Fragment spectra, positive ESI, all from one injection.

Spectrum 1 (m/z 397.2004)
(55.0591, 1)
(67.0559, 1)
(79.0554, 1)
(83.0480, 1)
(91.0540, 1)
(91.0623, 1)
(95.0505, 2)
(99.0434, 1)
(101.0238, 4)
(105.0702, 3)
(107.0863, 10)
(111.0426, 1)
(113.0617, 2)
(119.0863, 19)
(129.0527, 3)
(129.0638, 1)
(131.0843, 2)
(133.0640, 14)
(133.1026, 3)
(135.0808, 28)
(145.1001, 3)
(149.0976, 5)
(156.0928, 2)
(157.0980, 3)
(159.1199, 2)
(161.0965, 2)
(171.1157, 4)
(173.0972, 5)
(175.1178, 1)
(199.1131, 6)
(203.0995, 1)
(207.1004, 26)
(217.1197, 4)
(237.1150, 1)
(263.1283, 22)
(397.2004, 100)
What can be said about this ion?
Tentative composition C24H29O5+. (p = 0.58). RT = 73 s.
Annotated peaks: 101.0238 C4H5O3+ | 105.0702 C8H9+ | 107.0863 C8H11+ | 119.0863 C9H11+ | 133.0640 C9H9O+ | 135.0808 C9H11O+ | 161.0965 C11H13O+ | 173.0972 C12H13O+ | 199.1131 C14H15O+ | 207.1004 C12H15O3+ | 263.1283 C15H19O4+ | 397.2004 precursor
Structure candidates for C24H30O6 [M+H-H2O]+, most likely first: Dimethyldibenzylidene sorbitol, Cc1ccc(C2OC3COC(c4ccc(C)c(C)c4)OC3C(C(O)CO)O2)cc1C: 10% | Cc1cc(C)cc(C2OC3COC(c4cc(C)cc(C)c4)OC3C(C(O)CO)O2)c1: 3% | other: 87%

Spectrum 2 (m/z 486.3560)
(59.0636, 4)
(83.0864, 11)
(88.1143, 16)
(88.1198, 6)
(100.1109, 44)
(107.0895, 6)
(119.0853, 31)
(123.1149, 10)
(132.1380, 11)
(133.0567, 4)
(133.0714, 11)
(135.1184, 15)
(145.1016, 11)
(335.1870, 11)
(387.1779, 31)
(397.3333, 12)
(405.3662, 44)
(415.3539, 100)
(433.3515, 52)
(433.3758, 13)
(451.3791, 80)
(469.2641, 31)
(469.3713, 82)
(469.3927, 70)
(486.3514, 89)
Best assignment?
Fragments with one fitting formula: 145.1016 C11H13+, 132.1380 C7H18NO+, 119.0853 C9H11+, 83.0864 C6H11+. RT = 74 s

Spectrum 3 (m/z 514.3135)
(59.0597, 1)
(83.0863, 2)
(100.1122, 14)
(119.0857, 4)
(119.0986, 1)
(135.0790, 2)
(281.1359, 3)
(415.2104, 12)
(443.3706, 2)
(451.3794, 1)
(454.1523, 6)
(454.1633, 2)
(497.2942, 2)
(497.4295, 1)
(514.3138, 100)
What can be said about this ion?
Fragments with one fitting formula: 119.0857 C9H11+, 100.1122 C6H14N+, 83.0863 C6H11+. RT = 76 s

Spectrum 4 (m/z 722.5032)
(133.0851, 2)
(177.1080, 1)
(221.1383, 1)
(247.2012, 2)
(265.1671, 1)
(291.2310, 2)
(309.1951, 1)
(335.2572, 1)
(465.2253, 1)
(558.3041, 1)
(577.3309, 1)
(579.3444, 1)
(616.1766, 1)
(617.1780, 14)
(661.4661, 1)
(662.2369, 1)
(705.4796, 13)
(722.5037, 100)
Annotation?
Ion C37H72NO12+, likely [M+NH4]+ of C37H68O12; structure open. (p = 0.83). RT = 77 s.
Annotated peaks: 133.0851 C6H13O3+ | 221.1383 C10H21O5+ | 291.2310 C19H31O2+ | 335.2572 C21H35O3+ | 705.4796 C37H69O12+ | 722.5037 precursor
Structure candidates for C37H68O12 [M+NH4]+, most likely first: CCCCCCCCCc1ccc(OCCOCCOCCOCCOCCOCCOCCOCCOCCOCCOCCO)cc1: 46% | CCCCCCC(C)(C)c1ccc(OCCOCCOCCOCCOCCOCCOCCOCCOCCOCCOCCO)cc1: 4% | CCC(C)CCC(CC)c1ccc(OCCOCCOCCOCCOCCOCCOCCOCCOCCOCCOCCO)cc1: 4% | CCCCCCCCCc1ccccc1OCCOCCOCCOCCOCCOCCOCCOCCOCCOCCOCCO (in silico): 3% | other: 43%

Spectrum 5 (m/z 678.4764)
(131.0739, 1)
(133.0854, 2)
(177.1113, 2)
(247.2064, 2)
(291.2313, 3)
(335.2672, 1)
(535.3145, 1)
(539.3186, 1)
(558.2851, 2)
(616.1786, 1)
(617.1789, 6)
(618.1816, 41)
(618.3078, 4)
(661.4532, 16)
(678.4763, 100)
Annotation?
Tentative composition C35H68NO11+. RT = 80 s

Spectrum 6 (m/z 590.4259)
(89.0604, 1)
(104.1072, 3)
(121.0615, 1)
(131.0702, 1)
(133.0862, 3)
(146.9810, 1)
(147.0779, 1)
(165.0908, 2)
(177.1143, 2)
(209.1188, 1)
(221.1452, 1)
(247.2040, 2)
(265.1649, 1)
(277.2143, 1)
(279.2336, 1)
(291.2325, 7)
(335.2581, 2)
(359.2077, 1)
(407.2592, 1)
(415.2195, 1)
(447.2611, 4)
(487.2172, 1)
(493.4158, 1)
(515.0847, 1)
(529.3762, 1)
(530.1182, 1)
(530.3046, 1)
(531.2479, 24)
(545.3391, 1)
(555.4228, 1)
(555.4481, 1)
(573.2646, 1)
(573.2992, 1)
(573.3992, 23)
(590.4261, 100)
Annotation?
Composition C31H60NO9+; not identified further. Class: Phenol ethers. (p = 0.93). RT = 85 s.
Annotated peaks: 165.0908 C10H13O2+ | 291.2325 C19H31O2+ | 447.2611 C22H39O9+ | 529.3762 C29H53O8+ | 573.3992 C31H57O9+ | 590.4261 precursor

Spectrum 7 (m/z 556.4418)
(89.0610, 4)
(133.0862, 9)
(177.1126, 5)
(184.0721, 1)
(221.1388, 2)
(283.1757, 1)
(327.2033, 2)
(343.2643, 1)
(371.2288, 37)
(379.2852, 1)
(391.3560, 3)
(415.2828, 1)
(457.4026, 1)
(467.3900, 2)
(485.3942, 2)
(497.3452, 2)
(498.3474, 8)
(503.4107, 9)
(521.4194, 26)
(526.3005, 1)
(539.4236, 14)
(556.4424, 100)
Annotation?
Tentatively Octaethylene glycol monododecyl ether, CCCCCCCCCCCCOCCOCCOCCOCCOCCOCCOCCOCCO or a related isomer (C28H58O9, [M+NH4]+). RT = 93 s

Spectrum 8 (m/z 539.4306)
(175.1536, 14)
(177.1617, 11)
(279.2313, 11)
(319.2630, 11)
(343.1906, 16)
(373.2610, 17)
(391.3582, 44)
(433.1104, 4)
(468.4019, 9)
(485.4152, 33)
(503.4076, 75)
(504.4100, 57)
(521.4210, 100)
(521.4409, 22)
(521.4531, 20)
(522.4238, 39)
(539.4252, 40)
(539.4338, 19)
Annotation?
Tentative composition C32H59O6+. This scan alone may not settle the call. (p = 0.74). RT = 96 s.
Annotated peaks: 279.2313 C18H31O2+ | 319.2630 C21H35O2+ | 373.2610 C20H37O6+ | 391.3582 C26H47O2+ | 503.4076 C32H55O4+ | 521.4210 C32H57O5+ | 539.4252 precursor | 539.4338 precursor

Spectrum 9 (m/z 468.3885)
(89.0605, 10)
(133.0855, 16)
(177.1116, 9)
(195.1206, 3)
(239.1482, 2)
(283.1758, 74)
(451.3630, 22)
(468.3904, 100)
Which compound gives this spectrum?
Tentatively Hexaethylene glycol monododecyl ether, CCCCCCCCCCCCOCCOCCOCCOCCOCCOCCO or a related isomer (C24H50O7, [M+NH4]+). (p = 0.51). RT = 98 s.
Annotated peaks: 283.1758 C12H27O7+ | 451.3630 C24H51O7+ | 468.3904 precursor
Structure candidates for C24H50O7 [M+NH4]+, most likely first: Hexaethylene glycol monododecyl ether, CCCCCCCCCCCCOCCOCCOCCOCCOCCOCCO: 27% | CCCCCCCCCCC(C)OCCOCCOCCOCCOCCOCCO (in silico): 4% | CCCCCCCC(CCCC)OCCOCCOCCOCCOCCOCCO: 3% | other: 66%

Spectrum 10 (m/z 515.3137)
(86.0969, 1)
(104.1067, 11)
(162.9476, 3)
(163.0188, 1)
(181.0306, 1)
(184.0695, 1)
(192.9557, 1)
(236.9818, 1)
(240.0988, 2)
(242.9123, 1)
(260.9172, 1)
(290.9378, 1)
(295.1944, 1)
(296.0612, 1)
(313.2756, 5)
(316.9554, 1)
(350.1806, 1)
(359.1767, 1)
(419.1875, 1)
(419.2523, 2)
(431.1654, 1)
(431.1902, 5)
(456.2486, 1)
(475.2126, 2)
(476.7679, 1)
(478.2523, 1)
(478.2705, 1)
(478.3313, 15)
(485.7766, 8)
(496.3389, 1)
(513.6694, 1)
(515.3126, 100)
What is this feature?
Fragments with one fitting formula: 104.1067 C5H14NO+, 86.0969 C5H12N+. Often a marker: 104.1067 (choline); isomers are possible. RT = 100 s

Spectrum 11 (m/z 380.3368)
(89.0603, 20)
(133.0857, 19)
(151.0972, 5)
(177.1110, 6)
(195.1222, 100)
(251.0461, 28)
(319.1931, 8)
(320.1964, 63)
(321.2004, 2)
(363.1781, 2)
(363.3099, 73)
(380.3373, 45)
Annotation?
Likely 3,6,9,12-Tetraoxatetracosan-1-ol, CCCCCCCCCCCCOCCOCCOCCOCCO or a close isomer (C20H42O5, [M+NH4]+). (p = 0.76). RT = 108 s.
Annotated peaks: 151.0972 C6H15O4+ | 195.1222 C8H19O5+ | 363.3099 C20H43O5+ | 380.3373 precursor
Structure candidates for C20H42O5 [M+NH4]+, most likely first: 3,6,9,12-Tetraoxatetracosan-1-ol, CCCCCCCCCCCCOCCOCCOCCOCCO: 76% | 2-[2-[2-[2-(3-methylundecoxy)ethoxy]ethoxy]ethoxy]ethanol, CCCCCCCCC(C)CCOCCOCCOCCOCCO: 4% | other: 20%

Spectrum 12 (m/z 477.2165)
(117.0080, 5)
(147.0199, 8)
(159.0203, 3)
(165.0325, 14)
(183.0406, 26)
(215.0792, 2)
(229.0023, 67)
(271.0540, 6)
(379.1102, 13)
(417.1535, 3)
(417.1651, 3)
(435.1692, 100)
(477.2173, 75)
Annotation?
Tentative composition C22H39O7P2+. (p = 0.74). RT = 108 s.
Annotated peaks: 147.0199 C5H8O3P+ | 229.0023 C5H11O6P2+ | 435.1692 C19H33O7P2+ | 477.2173 precursor

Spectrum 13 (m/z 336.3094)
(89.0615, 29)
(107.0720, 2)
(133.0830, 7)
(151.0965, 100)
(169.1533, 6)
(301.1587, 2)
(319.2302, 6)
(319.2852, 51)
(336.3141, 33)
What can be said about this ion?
Tentatively Triethylene Glycol Monododecyl Ether, CCCCCCCCCCCCOCCOCCOCCO or a related isomer (C18H38O4, [M+NH4]+). This scan alone may not settle the call. (p = 0.68). RT = 110 s.
Annotated peaks: 151.0965 C6H15O4+ | 319.2852 C18H39O4+ | 336.3141 precursor
Structure candidates for C18H38O4 [M+NH4]+, most likely first: Triethylene Glycol Monododecyl Ether, CCCCCCCCCCCCOCCOCCOCCO: 68% | other: 32%

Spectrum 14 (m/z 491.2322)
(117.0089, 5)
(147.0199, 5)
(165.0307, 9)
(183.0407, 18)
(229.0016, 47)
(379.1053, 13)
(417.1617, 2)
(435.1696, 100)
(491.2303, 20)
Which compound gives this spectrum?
Tentative composition C23H41O7P2+. (p = 0.59). RT = 111 s.
Annotated peaks: 147.0199 C5H8O3P+ | 165.0307 C5H10O4P+ | 229.0016 C5H11O6P2+ | 379.1053 C15H25O7P2+ | 435.1696 C19H33O7P2+ | 491.2303 precursor

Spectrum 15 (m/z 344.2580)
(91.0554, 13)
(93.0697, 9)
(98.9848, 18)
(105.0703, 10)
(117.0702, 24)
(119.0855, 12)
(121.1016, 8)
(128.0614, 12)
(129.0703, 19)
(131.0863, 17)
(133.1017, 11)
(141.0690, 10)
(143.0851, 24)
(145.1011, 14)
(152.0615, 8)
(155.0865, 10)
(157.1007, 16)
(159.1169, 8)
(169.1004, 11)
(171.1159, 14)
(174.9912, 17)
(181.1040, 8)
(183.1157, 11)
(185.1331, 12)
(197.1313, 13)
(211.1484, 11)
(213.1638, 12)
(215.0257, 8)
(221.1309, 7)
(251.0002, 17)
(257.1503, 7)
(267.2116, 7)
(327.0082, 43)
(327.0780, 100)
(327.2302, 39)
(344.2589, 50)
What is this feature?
Composition C22H34NO2+; not identified further. (p = 0.98). RT = 118 s.
Annotated peaks: 91.0554 C7H7+ | 93.0697 C7H9+ | 105.0703 C8H9+ | 117.0702 C9H9+ | 119.0855 C9H11+ | 121.1016 C9H13+ | 128.0614 C10H8+• | 129.0703 C10H9+ | 131.0863 C10H11+ | 133.1017 C10H13+ | 141.0690 C11H9+ | 143.0851 C11H11+ | 145.1011 C11H13+ | 155.0865 C12H11+ | 157.1007 C12H13+ | 159.1169 C12H15+ | 169.1004 C13H13+ | 171.1159 C13H15+ | 185.1331 C14H17+ | 211.1484 C16H19+ | 213.1638 C16H21+ | 267.2116 C20H27+ | 327.2302 C22H31O2+ | 344.2589 precursor

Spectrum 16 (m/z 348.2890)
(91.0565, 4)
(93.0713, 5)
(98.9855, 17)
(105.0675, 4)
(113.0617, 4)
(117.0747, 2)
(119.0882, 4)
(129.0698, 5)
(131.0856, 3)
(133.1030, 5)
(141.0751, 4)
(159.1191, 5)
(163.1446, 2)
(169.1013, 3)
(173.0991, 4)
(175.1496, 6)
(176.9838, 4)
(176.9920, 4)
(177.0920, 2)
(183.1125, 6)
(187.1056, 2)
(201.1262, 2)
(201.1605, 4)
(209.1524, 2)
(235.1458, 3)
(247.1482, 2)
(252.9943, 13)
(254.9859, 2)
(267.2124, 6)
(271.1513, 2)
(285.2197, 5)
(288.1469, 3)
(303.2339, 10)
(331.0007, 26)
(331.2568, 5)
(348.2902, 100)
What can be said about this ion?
Tentative composition C22H38NO2+. RT = 119 s

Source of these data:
Study design: Mice fed a 5% ethanol diet for 10 days were injected with adenovirus expressing shRNA against Bmal1 or a control shRNA (Lacz) to test how Bmal1 knockdown affects liver metabolism. Liver tissue from each group was pooled. Pooled plasma, lipid standards and pooled experiment samples served as QC and standards.
Run type: pooled QC
Method: positive mode
Study: Metabolomics Workbench ST000674 - GNPS - Bmal1-ethanol based diet and liver injury
Keywords: Metabolomics Workbench, ST000674, MS analysis
